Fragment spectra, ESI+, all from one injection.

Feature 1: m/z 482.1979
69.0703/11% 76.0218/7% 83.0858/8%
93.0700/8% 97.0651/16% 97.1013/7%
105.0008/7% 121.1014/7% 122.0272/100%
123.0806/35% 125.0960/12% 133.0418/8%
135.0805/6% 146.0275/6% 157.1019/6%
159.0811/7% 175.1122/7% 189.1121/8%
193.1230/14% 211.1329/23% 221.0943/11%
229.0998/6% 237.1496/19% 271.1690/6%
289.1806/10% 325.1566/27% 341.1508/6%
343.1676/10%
Candidate ion formulas, none certain: C22H37KNO6S+ 0.12. Fragments with one fitting formula: 125.0960 C8H13O+, 123.0806 C8H11O+, 97.0651 C6H9O+. RT = 7.9 min

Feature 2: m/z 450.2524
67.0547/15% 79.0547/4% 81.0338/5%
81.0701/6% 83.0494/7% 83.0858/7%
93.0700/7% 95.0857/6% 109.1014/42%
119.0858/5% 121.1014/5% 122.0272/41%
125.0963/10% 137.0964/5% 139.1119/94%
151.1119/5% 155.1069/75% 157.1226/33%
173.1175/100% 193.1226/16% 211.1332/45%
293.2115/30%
Peaks explained: 211.1332 C12H19O3+, 173.1175 C9H17O3+, 155.1069 C9H15O2+, 139.1119 C9H15O+. Ion C21H40NO7S+, likely [M+H]+ of C21H39NO7S; structure open. RT = 7.9 min

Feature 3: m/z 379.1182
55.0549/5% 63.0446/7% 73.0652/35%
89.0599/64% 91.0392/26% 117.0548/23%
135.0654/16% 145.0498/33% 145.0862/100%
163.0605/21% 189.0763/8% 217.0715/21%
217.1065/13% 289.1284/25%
Candidate ion formulas, none certain: C14H23N2O8S+ 0.19. Fragments with one fitting formula: 145.0862 C7H13O3+, 89.0599 C4H9O2+, 73.0652 C4H9O+. RT = 8.1 min

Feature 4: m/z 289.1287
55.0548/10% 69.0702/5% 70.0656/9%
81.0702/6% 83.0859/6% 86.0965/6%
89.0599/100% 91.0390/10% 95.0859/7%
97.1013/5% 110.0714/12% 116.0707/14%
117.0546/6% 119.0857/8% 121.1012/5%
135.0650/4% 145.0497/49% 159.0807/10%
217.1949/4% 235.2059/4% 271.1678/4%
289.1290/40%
Ion C13H21O7+, likely [M+H-H2O]+ of C13H22O8; structure open. This scan alone may not settle the call. RT = 8.1 min.
Ranked candidates for C13H22O8 [M+H-H2O]+: CC(O)C(=O)OC(C)C(=O)OC(C)C(=O)OC(C)C(C)O (in silico) 0.12; not listed 0.88

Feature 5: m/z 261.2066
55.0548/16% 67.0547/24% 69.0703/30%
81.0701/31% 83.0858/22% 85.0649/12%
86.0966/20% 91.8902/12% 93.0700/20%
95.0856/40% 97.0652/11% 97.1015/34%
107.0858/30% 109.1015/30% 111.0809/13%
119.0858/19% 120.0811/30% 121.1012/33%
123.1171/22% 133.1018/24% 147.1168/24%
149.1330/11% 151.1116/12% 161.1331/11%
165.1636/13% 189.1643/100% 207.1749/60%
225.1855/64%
Mass differences fit 2 H2O to 225.1855, 3 H2O to 207.1749. Fragments with one fitting formula: 120.0811 C8H10N+, 97.1015 C7H13+, 69.0703 C5H9+. RT = 8.2 min

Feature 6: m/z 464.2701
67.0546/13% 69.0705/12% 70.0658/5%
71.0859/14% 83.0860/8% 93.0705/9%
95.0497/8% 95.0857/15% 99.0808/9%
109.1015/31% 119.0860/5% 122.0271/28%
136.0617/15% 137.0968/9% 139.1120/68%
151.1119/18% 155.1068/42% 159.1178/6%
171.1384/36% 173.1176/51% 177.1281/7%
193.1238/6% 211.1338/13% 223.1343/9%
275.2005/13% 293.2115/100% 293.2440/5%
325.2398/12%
Candidate ion formulas, none certain: C23H38N5O3S+ 0.10. Fragments with one fitting formula: 173.1176 C9H17O3+, 155.1068 C9H15O2+, 139.1120 C9H15O+. RT = 8.3 min

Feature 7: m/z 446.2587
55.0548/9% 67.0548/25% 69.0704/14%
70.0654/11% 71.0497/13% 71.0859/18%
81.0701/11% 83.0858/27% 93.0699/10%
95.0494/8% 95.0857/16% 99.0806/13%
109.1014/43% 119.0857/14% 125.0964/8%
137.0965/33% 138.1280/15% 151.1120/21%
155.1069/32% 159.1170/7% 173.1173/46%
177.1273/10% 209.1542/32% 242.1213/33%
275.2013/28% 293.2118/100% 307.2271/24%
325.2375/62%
Candidate ion formulas, none certain: C22H40NO6S+ 0.30. Fragments with one fitting formula: 173.1173 C9H17O3+, 137.0965 C9H13O+, 109.1014 C8H13+. RT = 8.3 min

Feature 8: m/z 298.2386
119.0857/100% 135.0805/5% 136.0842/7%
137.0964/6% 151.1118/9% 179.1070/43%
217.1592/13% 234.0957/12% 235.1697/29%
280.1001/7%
Candidate ion formulas, none certain: C17H32NO3+ 0.60. If C17H32NO3+: fragment formulas: 235.1697 C15H23O2+, 217.1592 C15H21O+, 119.0857 C9H11+. RT = 8.5 min

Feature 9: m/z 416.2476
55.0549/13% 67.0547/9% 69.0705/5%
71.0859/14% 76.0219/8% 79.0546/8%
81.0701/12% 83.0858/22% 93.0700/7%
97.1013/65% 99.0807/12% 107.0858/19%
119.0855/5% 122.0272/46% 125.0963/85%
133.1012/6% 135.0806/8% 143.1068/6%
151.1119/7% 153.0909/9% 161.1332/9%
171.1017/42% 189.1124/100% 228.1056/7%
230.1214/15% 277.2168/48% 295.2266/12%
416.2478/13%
Peaks explained: 277.2168 C18H29O2+, 189.1124 C9H17O4+, 171.1017 C9H15O3+, 125.0963 C8H13O+, 122.0272 C3H8NO2S+, 97.1013 C7H13+. Ion C21H38NO5S+, likely [M+H]+ of C21H37NO5S; structure open. RT = 9.0 min.
Ranked candidates for C21H37NO5S [M+H]+: CCCCCC=CC(CC(=O)CCCCCCCC(=O)O)SCC(N)C(=O)O (in silico) 0.15; not listed 0.85

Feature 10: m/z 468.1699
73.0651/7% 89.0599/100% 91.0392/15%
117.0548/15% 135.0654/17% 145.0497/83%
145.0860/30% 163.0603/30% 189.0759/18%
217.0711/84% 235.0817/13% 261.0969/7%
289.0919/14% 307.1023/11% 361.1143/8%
Candidate ion formulas, none certain: C18H30NO13+ 0.38; C22H30NO8S+ 0.08. Fragments with one fitting formula: 145.0860 C7H13O3+, 145.0497 C6H9O4+, 89.0599 C4H9O2+. RT = 9.1 min

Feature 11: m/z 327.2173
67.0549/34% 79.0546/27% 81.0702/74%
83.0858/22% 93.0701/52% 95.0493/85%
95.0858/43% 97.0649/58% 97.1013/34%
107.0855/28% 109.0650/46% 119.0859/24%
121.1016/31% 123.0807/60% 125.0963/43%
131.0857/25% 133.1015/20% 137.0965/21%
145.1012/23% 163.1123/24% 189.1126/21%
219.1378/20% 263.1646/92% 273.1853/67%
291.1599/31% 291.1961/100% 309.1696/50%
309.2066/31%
Mass differences fit H2O to 309.2066, 2 H2O to 291.1961, 3 H2O to 273.1853. Fragments with one fitting formula: 123.0807 C8H11O+, 95.0493 C6H7O+, 81.0702 C6H9+. RT = 9.3 min

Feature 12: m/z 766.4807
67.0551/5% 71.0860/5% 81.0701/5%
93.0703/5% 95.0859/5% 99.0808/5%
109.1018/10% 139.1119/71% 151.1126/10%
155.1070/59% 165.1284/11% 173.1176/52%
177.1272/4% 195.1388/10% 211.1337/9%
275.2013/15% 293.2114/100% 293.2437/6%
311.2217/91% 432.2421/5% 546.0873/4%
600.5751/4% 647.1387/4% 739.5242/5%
Fragments with one fitting formula: 173.1176 C9H17O3+, 155.1070 C9H15O2+, 139.1119 C9H15O+. RT = 9.3 min

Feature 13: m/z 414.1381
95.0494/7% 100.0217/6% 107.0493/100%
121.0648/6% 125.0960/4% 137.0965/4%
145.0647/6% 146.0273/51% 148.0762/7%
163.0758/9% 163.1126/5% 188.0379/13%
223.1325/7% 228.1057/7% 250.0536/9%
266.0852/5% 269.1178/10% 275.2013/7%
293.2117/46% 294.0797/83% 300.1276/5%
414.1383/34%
Candidate ion formulas, none certain: C22H24NO5S+ 0.30. Fragments with one fitting formula: 121.0648 C8H9O+, 107.0493 C7H7O+, 95.0494 C6H7O+. RT = 9.5 min

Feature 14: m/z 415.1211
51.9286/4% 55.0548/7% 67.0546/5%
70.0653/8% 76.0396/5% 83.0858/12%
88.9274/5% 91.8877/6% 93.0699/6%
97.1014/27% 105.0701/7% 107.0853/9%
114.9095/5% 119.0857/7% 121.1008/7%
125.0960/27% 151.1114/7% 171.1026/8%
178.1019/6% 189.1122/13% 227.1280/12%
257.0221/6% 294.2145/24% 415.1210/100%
Fragments with one fitting formula: 125.0960 C8H13O+, 97.1014 C7H13+, 83.0858 C6H11+. RT = 9.6 min

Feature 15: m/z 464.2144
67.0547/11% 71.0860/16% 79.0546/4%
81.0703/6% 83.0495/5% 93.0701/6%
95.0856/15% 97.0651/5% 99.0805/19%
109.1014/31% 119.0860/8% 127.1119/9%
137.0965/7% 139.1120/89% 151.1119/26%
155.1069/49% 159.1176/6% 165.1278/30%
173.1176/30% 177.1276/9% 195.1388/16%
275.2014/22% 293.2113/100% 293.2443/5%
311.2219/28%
Candidate ion formulas, none certain: C20H34NO11+ 0.39. Fragments with one fitting formula: 155.1069 C9H15O2+, 139.1120 C9H15O+, 109.1014 C8H13+. RT = 9.7 min

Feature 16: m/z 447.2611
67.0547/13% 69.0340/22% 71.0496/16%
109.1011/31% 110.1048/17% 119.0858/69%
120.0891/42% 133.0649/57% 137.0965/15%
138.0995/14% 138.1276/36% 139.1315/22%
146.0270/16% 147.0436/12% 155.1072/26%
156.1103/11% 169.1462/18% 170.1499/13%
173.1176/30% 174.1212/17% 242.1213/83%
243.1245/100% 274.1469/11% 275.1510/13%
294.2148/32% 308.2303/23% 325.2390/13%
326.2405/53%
Fragments with one fitting formula: 138.1276 C9H16N+, 119.0858 C9H11+, 109.1011 C8H13+. RT = 9.7 min

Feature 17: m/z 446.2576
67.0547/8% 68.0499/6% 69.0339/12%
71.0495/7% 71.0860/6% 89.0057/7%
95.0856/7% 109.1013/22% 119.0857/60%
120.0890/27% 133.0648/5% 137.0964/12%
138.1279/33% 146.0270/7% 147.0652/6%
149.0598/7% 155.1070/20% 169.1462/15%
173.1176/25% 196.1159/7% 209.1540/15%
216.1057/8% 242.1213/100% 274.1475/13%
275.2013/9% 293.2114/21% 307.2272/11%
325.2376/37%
Candidate ion formulas, none certain: C22H40NO6S+ 0.84. If C22H40NO6S+: assigned ions: 325.2376 C19H33O4+, 242.1213 C12H20NO2S+, 138.1279 C9H16N+, 119.0857 C9H11+. RT = 9.7 min

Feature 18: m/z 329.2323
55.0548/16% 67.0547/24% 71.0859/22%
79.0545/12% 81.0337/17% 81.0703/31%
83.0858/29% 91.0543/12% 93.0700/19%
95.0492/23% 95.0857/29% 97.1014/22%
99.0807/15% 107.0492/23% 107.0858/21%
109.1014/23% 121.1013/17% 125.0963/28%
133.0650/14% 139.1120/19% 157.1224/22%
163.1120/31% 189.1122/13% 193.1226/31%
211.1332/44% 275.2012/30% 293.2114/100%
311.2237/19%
Fragment formulas: 293.2114 C18H29O3+, 211.1332 C12H19O3+. Ion C18H33O5+, likely [M+H]+ of C18H32O5; structure open. RT = 9.7 min

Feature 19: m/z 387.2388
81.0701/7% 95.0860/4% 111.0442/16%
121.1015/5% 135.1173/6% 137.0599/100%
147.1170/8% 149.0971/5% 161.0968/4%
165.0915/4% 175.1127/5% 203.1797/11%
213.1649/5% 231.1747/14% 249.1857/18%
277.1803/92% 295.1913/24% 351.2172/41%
Fragment formulas: 351.2172 C20H31O5+, 295.1913 C17H27O4+, 277.1803 C17H25O3+, 249.1857 C16H25O2+, 137.0599 C8H9O2+, 111.0442 C6H7O2+. Ion C20H35O7+, likely [M+H]+ of C20H34O7; structure open. RT = 9.8 min.
Ranked candidates for C20H34O7 [M+H]+: CC1=C(C)C(O)(CCCCCCCCCCC(=O)OCC(O)CO)OC1=O (in silico) 0.15; not listed 0.85

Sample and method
Source given for the study: 818|Bacteroides thetaiotaomicron
MS platform: Q Exactive
Study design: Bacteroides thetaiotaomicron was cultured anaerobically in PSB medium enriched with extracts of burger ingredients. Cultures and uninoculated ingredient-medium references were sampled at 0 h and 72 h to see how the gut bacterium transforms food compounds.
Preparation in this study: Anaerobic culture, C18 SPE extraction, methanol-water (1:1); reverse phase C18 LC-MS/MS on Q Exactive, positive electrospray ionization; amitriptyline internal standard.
Sample metadata: time: 72 h; extract: C18 SPE, methanol-water (1:1); medium: PSB; treatment: Pickles extract; method: C18 reverse phase, positive mode, Q Exactive
Dataset: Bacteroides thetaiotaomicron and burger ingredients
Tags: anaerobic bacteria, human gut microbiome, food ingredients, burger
